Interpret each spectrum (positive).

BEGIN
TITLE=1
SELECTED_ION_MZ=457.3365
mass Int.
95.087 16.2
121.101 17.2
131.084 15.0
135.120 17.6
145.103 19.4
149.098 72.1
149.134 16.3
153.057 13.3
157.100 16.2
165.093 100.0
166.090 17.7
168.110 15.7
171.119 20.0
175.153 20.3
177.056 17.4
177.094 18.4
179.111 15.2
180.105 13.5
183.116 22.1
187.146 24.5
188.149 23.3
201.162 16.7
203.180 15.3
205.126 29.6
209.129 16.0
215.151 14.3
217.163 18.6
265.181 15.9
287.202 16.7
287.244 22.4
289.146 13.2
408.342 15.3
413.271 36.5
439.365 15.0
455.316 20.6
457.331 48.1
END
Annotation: Small ions: 121.101 C9H13+. RT 486 s.

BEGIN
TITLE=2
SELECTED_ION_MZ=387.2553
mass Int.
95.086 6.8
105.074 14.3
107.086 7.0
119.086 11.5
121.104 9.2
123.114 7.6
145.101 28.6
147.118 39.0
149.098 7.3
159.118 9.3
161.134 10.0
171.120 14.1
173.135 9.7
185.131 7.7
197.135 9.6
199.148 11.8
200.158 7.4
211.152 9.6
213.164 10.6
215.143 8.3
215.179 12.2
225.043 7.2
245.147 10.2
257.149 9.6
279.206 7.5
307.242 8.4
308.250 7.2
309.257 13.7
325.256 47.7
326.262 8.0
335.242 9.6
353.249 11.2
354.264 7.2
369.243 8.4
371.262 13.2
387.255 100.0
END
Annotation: Neutral losses: H2O to 369.243. Small ions: 145.101 C11H13+, 119.086 C9H11+, 107.086 C8H11+, 95.086 C7H11+. RT 494 s.

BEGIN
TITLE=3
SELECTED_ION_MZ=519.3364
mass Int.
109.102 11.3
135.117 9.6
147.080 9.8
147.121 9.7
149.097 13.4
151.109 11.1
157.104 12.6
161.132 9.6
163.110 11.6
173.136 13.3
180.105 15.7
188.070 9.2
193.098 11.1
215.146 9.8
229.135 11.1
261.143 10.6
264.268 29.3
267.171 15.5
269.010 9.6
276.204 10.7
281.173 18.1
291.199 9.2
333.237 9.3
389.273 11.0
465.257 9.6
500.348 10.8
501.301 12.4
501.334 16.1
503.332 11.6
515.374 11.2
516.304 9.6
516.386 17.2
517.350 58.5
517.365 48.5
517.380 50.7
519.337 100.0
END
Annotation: Small ions: 161.132 C12H17+, 135.117 C10H15+. RT 498 s.

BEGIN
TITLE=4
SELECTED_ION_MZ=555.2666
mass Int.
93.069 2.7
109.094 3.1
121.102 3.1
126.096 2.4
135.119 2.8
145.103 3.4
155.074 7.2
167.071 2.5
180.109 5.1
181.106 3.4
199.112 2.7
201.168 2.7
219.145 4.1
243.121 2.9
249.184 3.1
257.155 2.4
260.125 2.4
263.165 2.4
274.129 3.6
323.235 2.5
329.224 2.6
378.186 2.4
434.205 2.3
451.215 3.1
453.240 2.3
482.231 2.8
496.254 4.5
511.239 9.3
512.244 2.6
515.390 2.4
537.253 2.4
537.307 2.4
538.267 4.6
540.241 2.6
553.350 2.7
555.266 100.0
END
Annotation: Neutral losses: H2O to 537.253. Small ions: 121.102 C9H13+. RT 491 s.

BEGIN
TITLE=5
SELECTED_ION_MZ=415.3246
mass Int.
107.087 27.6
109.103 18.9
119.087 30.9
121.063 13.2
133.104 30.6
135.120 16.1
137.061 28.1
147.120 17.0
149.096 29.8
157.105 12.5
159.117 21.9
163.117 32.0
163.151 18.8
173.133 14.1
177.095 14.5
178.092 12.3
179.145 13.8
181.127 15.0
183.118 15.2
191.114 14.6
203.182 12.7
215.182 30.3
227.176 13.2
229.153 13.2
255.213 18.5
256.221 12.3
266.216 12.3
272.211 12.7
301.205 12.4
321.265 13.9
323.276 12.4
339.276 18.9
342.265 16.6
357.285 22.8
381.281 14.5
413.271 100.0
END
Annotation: Small ions: 173.133 C13H17+, 159.117 C12H15+. RT 497 s.

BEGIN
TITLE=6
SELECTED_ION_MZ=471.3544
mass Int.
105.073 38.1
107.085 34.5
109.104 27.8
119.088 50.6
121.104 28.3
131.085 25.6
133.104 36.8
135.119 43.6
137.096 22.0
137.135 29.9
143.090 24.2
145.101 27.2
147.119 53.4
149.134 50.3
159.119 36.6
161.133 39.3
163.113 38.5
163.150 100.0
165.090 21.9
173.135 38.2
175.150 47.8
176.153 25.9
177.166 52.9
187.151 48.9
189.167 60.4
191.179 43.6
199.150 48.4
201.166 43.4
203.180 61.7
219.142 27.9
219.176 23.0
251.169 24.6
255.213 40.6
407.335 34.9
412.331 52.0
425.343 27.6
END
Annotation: Ion formula probably C29H47N2O3+. A better scan would help confirm this. RT 519 s.

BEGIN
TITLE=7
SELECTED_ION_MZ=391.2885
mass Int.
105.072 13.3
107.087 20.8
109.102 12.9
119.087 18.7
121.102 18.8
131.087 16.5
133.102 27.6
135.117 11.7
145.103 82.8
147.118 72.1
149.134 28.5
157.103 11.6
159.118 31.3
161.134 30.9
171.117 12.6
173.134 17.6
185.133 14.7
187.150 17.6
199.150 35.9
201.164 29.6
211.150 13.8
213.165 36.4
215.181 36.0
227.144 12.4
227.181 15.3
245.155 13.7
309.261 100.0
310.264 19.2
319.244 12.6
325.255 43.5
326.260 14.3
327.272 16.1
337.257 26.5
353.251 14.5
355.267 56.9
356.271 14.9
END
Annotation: Neutral losses: 2 H2O to 355.267, 3 H2O to 337.257, CH2O2 + H2O to 327.272. Small ions: 171.117 C13H15+, 135.117 C10H15+, 133.102 C10H13+, 121.102 C9H13+, 109.102 C8H13+. RT 483 s.

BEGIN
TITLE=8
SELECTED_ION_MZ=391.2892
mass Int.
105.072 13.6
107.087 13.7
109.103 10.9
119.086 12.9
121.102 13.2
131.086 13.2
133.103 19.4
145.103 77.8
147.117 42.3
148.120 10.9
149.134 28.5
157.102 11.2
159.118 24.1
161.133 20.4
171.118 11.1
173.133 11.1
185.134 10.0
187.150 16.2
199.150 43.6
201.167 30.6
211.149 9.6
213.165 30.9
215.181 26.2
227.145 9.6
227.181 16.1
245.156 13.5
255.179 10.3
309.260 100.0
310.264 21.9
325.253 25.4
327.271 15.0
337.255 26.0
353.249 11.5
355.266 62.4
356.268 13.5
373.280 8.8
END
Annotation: Neutral losses: 2 H2O to 355.266, 3 H2O to 337.255, CH2O2 + H2O to 327.271. Small ions: 173.133 C13H17+, 161.133 C12H17+, 147.117 C11H15+, 131.086 C10H11+, 121.102 C9H13+, 119.086 C9H11+. RT 484 s.

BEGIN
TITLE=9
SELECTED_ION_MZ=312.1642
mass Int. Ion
103.056 8.4
105.053 3.8
112.080 5.7
115.056 6.0
130.930 3.6
131.052 14.9 C6H11OS+
135.047 8.8 C5H11O2S+
138.097 4.6
141.072 65.4 C8H13S+
141.128 5.3 C9H17O+
142.076 11.3
149.024 5.0 C8H5O3+
156.090 3.4
161.062 12.0 C7H13O2S+
164.108 7.2
169.066 100.0 C9H13OS+
169.108 4.5
170.070 8.6
182.070 5.0
191.005 3.8
191.106 3.5
197.059 33.4
198.065 6.7
199.078 20.2 C10H15O2S+
200.081 3.5
207.038 9.7
223.065 7.1
225.049 20.1
227.072 36.8 C11H15O3S+ loss of C5H11N
228.074 4.9
229.072 3.6
230.108 4.5
253.119 7.2
256.081 4.2
265.027 3.9
312.165 4.6 C16H26NO3S+ precursor
END
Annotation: Ion formula probably C16H26NO3S+. RT 510 s.

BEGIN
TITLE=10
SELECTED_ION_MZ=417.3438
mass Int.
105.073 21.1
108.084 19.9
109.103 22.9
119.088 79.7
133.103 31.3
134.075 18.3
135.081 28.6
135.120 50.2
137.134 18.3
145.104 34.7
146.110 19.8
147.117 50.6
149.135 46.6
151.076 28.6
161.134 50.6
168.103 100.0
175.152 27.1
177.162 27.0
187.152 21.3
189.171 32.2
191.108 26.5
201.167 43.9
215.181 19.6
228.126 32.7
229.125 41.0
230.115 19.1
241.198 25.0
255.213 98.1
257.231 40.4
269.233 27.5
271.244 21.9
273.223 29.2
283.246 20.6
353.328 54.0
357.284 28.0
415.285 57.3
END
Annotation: Ion formula probably C26H45N2O2+. A better scan would help confirm this. RT 522 s.

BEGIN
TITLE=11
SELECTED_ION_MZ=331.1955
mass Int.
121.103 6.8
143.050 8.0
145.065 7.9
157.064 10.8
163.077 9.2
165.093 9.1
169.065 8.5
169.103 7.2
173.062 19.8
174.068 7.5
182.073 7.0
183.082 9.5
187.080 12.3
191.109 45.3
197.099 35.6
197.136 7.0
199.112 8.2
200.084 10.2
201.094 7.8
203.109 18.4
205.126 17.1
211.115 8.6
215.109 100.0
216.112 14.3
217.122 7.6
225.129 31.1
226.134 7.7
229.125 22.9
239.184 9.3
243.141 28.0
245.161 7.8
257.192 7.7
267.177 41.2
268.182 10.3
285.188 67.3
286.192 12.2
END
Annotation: Neutral losses: CH2O2 to 285.188. Formula candidates: C17H31O4S+ 0.10. RT 518 s.

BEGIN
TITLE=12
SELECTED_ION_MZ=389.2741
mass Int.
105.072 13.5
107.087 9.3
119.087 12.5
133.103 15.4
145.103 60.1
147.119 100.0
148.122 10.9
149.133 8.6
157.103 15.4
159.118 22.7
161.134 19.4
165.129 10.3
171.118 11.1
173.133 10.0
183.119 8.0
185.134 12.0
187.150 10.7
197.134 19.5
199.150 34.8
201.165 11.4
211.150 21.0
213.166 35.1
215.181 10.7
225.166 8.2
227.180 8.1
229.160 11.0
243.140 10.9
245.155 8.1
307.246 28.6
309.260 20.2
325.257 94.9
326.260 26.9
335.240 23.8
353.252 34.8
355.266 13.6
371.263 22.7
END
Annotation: Neutral losses: H2O to 371.263, 2 H2O to 353.252, 3 H2O to 335.240, CH2O2 + H2O to 325.257. Small ions: 149.133 C11H17+. RT 480 s.

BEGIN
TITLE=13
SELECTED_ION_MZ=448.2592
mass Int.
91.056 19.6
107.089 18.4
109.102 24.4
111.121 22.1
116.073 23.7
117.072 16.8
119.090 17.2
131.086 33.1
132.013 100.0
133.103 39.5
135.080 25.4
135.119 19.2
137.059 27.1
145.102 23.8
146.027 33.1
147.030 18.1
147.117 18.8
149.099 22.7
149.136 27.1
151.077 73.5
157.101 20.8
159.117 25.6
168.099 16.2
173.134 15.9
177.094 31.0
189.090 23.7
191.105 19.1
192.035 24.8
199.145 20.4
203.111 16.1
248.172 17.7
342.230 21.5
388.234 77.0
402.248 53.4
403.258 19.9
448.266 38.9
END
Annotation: Small ions: 159.117 C12H15+, 157.101 C12H13+, 147.117 C11H15+, 131.086 C10H11+, 109.102 C8H13+. RT 499 s.

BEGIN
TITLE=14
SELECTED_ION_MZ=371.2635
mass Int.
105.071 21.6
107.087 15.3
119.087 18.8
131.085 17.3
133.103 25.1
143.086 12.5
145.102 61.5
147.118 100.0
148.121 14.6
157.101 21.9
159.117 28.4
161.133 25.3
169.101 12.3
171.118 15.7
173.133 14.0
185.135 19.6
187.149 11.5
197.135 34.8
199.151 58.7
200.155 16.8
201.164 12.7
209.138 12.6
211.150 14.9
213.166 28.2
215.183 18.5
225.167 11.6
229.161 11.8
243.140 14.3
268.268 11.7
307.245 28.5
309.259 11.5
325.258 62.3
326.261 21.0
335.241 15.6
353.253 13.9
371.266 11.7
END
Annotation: Neutral losses: H2O to 353.253, 2 H2O to 335.241, CH2O2 to 325.258. Small ions: 169.101 C13H13+, 161.133 C12H17+, 159.117 C12H15+, 157.101 C12H13+, 143.086 C11H11+, 131.085 C10H11+. RT 479 s.

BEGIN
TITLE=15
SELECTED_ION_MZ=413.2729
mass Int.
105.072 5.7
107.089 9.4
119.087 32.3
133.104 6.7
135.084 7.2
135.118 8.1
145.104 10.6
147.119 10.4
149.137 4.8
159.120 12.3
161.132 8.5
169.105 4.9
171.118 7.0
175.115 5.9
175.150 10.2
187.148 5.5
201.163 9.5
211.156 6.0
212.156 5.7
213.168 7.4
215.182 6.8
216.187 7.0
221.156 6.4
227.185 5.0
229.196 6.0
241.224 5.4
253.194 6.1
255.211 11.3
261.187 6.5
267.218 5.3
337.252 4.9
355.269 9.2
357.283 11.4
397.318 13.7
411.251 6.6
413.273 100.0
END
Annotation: Small ions: 161.132 C12H17+, 135.118 C10H15+. RT 509 s.

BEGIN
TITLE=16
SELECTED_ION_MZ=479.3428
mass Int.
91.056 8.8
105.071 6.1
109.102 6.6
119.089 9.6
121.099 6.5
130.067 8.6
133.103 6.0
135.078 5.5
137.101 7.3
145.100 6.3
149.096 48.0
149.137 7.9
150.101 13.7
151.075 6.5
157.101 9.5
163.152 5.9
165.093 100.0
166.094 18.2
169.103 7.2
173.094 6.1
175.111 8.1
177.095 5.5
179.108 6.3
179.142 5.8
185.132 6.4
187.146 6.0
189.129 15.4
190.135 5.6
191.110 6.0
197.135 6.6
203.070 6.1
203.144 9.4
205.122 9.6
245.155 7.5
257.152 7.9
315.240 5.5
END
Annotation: Small ions: 157.101 C12H13+, 109.102 C8H13+. RT 495 s.

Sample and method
Listed for the study as a whole: Homo sapiens, Rattus norvegicus
MS platform: maXis
Preparation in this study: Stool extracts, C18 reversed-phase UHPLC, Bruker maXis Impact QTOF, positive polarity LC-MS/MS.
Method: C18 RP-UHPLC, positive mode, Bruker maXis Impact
Material: stool
Title: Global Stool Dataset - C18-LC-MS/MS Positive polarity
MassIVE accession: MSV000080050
